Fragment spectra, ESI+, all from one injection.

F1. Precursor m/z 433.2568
strong (>30%): 105.071 [C8H9+] 109.062 121.100 123.079 [C8H11O+] 126.089 131.083 139.077 145.100 [C11H13+] 147.117 [C11H15+] 150.066 155.073 157.100 [C12H13+] 174.103 182.102 184.123 211.039 [C13H7O3+] 211.110 [C15H15O+] 225.055 [C14H9O3+]
Call: Best ion formula, uncertain: C25H37O6+. (p = 0.66). Eluted at 8.7 min.
Candidates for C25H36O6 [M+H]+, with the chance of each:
  hydrocortisone butyrate, CCCC(=O)OC1(C(=O)CO)CCC2C3CCC4=CC(=O)CCC4(C)C3C(O)CC21C, p=0.19
  CC(O)CC(=O)OC1(C(=O)CO)CCC2C3CCC4=CC(=O)CCC4(C)C3CCC21C, p=0.04
  not listed, p=0.77

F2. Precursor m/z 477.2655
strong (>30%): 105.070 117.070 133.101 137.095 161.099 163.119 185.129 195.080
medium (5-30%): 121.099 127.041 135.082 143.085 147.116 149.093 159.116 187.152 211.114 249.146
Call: Low-mass fragments fit 117.070 C9H9+, 105.070 C8H9+. Eluted at 8.8 min.

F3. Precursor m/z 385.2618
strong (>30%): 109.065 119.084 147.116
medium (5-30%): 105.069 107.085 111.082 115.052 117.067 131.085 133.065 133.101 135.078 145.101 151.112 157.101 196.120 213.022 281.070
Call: Low-mass fragments fit 157.101 C12H13+, 151.112 C10H15O+, 147.116 C11H15+, 145.101 C11H13+, 131.085 C10H11+, 105.069 C8H9+. Eluted at 8.7 min.

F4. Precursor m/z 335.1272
strong (>30%): 105.070 [C8H9+] 232.085 305.080 [C19H13O4+ loss of C2H6]
medium (5-30%): 107.085 [C8H11+] 121.100 131.086 [C10H11+] 143.085 [C11H11+] 147.116 152.058 181.063 [C13H9O+] 195.080 [C14H11O+] 216.096 217.100 [C17H13+] 231.075 234.065 265.050 [C16H9O4+ loss of C5H10] 274.096 279.063 [C17H11O4+ loss of C4H8]
Call: Best ion formula, uncertain: C21H19O4+. (p = 0.59). Eluted at 8.7 min.

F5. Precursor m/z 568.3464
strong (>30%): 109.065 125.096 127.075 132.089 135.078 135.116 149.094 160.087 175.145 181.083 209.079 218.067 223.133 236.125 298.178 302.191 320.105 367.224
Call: No confident match or formula. Eluted at 8.7 min.

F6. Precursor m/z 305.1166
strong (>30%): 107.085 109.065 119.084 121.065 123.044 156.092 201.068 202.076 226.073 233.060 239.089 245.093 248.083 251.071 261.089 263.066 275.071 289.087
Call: Mass differences fit C2H4O2 to 245.093. Low-mass fragments fit 121.065 C8H9O+, 107.085 C8H11+. Eluted at 8.8 min.

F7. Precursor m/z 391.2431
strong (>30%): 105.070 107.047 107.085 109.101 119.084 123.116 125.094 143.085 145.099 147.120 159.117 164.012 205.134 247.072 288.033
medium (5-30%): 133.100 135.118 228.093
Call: Low-mass fragments fit 159.117 C12H15+, 143.085 C11H11+, 123.116 C9H15+, 109.101 C8H13+, 105.070 C8H9+. Eluted at 8.7 min.

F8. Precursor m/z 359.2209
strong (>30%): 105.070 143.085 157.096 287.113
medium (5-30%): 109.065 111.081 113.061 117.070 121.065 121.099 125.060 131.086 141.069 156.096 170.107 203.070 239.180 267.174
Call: Low-mass fragments fit 143.085 C11H11+, 141.069 C11H9+, 131.086 C10H11+, 117.070 C9H9+, 105.070 C8H9+. Eluted at 8.7 min.

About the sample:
Source: Oldenlandia diffusa
Mass spectrometer: 6545 Q-TOF LC/MS
Preparation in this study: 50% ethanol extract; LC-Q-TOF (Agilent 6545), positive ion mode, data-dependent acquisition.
Run details: material: herbal medicine (traditional Chinese medicine) extract; extract: 50% ethanol
Project: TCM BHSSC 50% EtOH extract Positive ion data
